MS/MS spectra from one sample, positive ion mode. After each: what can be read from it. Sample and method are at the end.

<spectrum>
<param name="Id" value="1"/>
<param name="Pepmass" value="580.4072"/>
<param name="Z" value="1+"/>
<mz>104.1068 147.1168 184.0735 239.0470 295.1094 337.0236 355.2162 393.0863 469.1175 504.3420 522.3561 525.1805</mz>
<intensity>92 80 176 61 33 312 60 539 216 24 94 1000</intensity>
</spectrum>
Tentative composition C28H59N3O7P+. This scan alone may not settle the call. Some main peaks are unassigned, so the spectrum may be mixed. RT 7.8 min.

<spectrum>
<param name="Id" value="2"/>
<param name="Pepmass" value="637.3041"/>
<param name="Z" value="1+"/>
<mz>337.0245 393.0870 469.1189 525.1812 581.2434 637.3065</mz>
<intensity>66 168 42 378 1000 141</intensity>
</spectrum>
Tentative composition C33H51O8P2+. This ion alone may not settle the call. (p = 0.70). RT 7.8 min.
Peaks: 337.0245 = C11H15O8P2+; 393.0870 = C15H23O8P2+; 469.1189 = C21H27O8P2+ (C12H24 lost); 525.1812 = C25H35O8P2+ (C8H16 lost); 581.2434 = C29H43O8P2+ (C4H8 lost); 637.3065 = precursor

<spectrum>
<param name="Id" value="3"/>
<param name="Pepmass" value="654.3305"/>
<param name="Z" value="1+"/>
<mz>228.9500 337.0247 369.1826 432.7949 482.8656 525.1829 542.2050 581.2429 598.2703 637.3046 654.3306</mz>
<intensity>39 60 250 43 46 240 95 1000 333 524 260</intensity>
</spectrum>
Tentative composition C33H54NO8P2+. (p = 0.58). RT 7.8 min.
Peaks: 369.1826 = C19H30O5P+; 525.1829 = C25H35O8P2+ (C8H19N lost); 542.2050 = C25H38NO8P2+ (C8H16 lost); 581.2429 = C29H43O8P2+ (C4H11N lost); 598.2703 = C29H46NO8P2+ (C4H8 lost); 637.3046 = C33H51O8P2+ (NH3 lost); 654.3306 = precursor

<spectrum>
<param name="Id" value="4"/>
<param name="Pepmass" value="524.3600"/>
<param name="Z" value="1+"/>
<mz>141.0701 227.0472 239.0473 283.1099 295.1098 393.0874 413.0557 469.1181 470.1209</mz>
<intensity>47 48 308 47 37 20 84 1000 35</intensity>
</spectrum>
Tentative composition C26H53NO7P+. What was isolated is the M+2 isotope of that ion. RT 7.9 min.

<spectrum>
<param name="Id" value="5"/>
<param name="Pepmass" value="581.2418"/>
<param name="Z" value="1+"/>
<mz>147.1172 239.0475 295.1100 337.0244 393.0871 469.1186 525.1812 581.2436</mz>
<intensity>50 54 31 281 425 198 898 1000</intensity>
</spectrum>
Losses from the precursor: C4H8 to 525.1812. By mass alone: 147.1172 C11H15+. RT 8.0 min.

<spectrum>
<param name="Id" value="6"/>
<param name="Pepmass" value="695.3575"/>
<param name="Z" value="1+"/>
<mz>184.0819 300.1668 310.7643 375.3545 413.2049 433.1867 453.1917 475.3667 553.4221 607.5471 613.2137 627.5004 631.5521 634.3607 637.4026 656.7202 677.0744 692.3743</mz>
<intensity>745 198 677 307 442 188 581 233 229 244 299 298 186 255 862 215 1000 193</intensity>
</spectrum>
Tentative composition C35H57N2O8P2+. This ion alone may not settle the call. RT 8.0 min.

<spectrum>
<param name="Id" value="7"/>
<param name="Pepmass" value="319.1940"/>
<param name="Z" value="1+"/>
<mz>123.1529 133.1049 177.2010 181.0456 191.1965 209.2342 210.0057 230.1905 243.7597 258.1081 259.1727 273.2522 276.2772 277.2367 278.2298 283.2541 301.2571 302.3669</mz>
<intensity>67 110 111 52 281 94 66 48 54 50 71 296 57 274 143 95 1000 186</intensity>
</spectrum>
Tentative composition C15H28NO6+. What was isolated is the M+1 isotope of that ion. RT 8.3 min.

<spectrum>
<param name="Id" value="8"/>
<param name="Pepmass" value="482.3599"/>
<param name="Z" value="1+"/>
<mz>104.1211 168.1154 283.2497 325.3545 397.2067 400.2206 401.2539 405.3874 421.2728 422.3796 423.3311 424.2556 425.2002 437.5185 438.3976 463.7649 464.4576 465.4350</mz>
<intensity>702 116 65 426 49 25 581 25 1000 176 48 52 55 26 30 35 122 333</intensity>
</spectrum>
Ion formula C24H53NO6P+; adduct and structure open. This scan alone may not settle the call. Some main peaks are unassigned, so the spectrum may be mixed. RT 8.4 min.

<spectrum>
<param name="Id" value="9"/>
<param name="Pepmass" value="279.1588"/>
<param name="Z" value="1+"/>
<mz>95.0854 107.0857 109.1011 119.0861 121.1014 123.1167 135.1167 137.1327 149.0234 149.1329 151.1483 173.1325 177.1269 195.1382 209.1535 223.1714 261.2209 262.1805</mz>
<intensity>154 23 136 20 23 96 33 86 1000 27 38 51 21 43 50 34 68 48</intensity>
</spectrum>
Ion C16H23O4+, likely [M+H]+ of C16H22O4; structure open. Likely class: Benzene and substituted derivatives. (p = 0.93). RT 8.5 min.
Chance of each structure for C16H22O4 [M+H]+: Dibutyl phthalate, CCCCOC(=O)c1ccccc1C(=O)OCCCC: 30%; Diisobutyl phthalate, CC(C)COC(=O)c1ccccc1C(=O)OCC(C)C: 7%; MEHP, CCCCC(CC)COC(=O)c1ccccc1C(=O)O: 5%; none of these: 58%
Peaks: 95.0854 = C7H11+ (C9H12O4 lost); 109.1011 = C8H13+ (C8H10O4 lost); 123.1167 = C9H15+ (C7H8O4 lost); 137.1327 = C10H17+ (C6H6O4 lost); 149.0234 = C8H5O3+ (C8H18O lost); 173.1325 = C13H17+ (C3H6O4 lost); 195.1382 = C12H19O2+ (C4H4O2 lost); 209.1535 = C13H21O2+ (C3H2O2 lost)

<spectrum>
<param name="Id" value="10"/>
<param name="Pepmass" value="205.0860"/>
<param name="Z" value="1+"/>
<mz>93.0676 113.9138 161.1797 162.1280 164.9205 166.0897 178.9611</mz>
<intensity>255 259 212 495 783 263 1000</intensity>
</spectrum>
Reads as inorganic or metal-containing ion. This scan alone may not settle the call. (p = 0.78). RT 8.6 min.

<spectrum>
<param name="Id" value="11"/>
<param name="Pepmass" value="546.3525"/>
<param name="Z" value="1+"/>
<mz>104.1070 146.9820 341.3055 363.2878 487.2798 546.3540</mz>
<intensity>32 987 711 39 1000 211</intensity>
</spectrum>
Probably LPC 18:0, C26H54NO7P, as [M+Na]+. (p = 0.74). RT 8.7 min.
Peaks: 146.9820 = C2H5NaO4P+; 341.3055 = C21H41O3+; 487.2798 = C23H45NaO7P+ (C3H9N lost); 546.3540 = precursor

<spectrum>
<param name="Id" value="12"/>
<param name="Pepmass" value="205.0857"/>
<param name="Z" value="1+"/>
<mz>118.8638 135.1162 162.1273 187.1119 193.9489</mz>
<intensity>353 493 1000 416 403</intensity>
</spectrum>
Ion formula C12H13O3+; adduct and structure open. This scan alone may not settle the call. RT 9.0 min.

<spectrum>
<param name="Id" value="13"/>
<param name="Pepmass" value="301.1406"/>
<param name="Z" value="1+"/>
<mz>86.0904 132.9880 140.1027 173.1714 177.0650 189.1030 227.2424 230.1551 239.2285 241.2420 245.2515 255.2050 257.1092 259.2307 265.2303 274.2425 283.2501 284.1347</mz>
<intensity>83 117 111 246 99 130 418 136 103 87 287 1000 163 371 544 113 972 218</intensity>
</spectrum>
Tentative composition C16H22NaO4+. This scan alone may not settle the call. Some main peaks are unassigned, so the spectrum may be mixed. RT 9.0 min.

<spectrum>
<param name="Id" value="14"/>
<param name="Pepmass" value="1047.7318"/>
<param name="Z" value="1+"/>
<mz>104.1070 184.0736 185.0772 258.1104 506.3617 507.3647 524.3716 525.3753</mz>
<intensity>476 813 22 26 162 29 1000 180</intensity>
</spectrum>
Ion formula C52H109N2O14P2+; adduct and structure open. Likely class: Glycerophospholipids. (p = 0.99). RT 9.1 min.
Peaks: 104.1070 = C5H14NO+; 184.0736 = C5H15NO4P+

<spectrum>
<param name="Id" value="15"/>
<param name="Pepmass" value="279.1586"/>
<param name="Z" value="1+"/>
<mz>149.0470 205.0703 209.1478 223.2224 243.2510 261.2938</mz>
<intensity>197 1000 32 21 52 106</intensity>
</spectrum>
Ion formula C16H23O4+; adduct and structure open. This scan alone may not settle the call. Some main peaks are unassigned, so the spectrum may be mixed. RT 9.2 min.

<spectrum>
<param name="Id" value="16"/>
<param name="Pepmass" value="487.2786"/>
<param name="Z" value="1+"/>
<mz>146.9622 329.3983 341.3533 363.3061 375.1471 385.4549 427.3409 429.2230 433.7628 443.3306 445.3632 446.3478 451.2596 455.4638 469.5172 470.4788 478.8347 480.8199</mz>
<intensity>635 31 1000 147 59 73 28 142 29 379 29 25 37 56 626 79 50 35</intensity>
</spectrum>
Tentative composition C23H45NaO7P+. This scan alone may not settle the call. RT 9.2 min.

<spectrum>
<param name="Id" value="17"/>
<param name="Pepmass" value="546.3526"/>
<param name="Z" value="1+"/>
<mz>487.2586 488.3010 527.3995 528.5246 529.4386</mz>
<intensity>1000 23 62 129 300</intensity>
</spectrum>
Ion formula C26H54NNaO7P+; adduct and structure open. This scan alone may not settle the call. Some main peaks are unassigned, so the spectrum may be mixed. RT 9.3 min.

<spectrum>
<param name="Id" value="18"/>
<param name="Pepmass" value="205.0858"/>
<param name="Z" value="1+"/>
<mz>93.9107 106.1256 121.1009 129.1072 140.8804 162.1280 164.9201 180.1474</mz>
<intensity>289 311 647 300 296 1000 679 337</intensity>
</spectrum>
Tentative composition C12H13O3+. This scan alone may not settle the call. RT 9.4 min.

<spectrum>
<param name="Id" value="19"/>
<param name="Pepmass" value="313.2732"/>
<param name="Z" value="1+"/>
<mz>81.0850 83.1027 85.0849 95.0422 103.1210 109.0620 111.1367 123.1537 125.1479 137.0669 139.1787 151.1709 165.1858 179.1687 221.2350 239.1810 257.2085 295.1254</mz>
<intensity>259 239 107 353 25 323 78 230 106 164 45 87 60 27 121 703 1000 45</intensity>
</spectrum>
Ion formula C19H37O3+; adduct and structure open. This scan alone may not settle the call. Some main peaks are unassigned, so the spectrum may be mixed. RT 9.6 min.

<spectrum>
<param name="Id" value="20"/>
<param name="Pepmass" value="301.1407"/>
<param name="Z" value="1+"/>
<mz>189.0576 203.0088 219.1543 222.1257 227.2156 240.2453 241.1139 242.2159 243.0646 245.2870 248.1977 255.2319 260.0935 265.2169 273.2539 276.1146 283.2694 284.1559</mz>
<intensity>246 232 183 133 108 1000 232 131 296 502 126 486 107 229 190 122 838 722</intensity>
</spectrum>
Tentative composition C16H22NaO4+. This scan alone may not settle the call. Some main peaks are unassigned, so the spectrum may be mixed. RT 9.9 min.

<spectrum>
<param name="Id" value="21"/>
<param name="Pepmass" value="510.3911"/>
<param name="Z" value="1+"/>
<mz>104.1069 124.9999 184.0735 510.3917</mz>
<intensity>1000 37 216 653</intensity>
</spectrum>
Probably LPC O-18:0, C26H56NO6P, as [M+H]+. (p = 0.76). RT 10.0 min.
Peaks: 104.1069 = C5H14NO+; 184.0735 = C5H15NO4P+; 510.3917 = precursor

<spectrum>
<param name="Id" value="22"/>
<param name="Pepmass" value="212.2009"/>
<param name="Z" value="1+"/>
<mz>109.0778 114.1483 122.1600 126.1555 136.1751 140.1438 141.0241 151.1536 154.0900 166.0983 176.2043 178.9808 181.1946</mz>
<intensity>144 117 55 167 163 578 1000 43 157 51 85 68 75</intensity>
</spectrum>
Ion C13H26NO+, likely [M+H]+ of C13H25NO; structure open. Some main peaks are unassigned, so the spectrum may be mixed. RT 10.1 min.

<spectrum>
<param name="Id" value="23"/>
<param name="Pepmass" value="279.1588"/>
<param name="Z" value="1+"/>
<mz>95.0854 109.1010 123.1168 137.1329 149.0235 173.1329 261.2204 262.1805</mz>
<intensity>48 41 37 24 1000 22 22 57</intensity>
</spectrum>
Tentatively Dibutyl phthalate, CCCCOC(=O)c1ccccc1C(=O)OCCCC or a related isomer (C16H22O4, [M+H]+). Likely class: Benzene and substituted derivatives. (p = 0.51). RT 10.2 min.
Chance of each structure for C16H22O4 [M+H]+: Dibutyl phthalate, CCCCOC(=O)c1ccccc1C(=O)OCCCC: 51%; Diisobutyl phthalate, CC(C)COC(=O)c1ccccc1C(=O)OCC(C)C: 7%; MEHP, CCCCC(CC)COC(=O)c1ccccc1C(=O)O: 5%; none of these: 37%
Peaks: 95.0854 = C7H11+ (C9H12O4 lost); 109.1010 = C8H13+ (C8H10O4 lost); 149.0235 = C8H5O3+ (C8H18O lost)

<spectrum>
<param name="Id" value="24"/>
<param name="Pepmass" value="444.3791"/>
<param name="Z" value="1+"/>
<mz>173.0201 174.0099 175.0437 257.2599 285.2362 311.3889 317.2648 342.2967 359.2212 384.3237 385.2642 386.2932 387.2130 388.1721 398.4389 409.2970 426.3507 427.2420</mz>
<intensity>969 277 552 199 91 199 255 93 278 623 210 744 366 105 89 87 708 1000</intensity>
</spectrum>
Reads as siloxane background ion. This scan alone may not settle the call. (p = 0.93). RT 10.2 min.

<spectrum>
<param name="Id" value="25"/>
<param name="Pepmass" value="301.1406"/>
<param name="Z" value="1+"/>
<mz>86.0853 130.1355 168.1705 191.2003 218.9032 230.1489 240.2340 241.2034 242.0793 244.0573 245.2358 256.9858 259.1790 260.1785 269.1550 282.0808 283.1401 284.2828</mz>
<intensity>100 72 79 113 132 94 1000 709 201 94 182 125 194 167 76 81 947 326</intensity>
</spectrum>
Ion formula C16H22NaO4+; adduct and structure open. This ion alone may not settle the call. Some main peaks are unassigned, so the spectrum may be mixed. RT 10.3 min.

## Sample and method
Organism: Homo sapiens
Acquired on: LTQ Velos ETD
Study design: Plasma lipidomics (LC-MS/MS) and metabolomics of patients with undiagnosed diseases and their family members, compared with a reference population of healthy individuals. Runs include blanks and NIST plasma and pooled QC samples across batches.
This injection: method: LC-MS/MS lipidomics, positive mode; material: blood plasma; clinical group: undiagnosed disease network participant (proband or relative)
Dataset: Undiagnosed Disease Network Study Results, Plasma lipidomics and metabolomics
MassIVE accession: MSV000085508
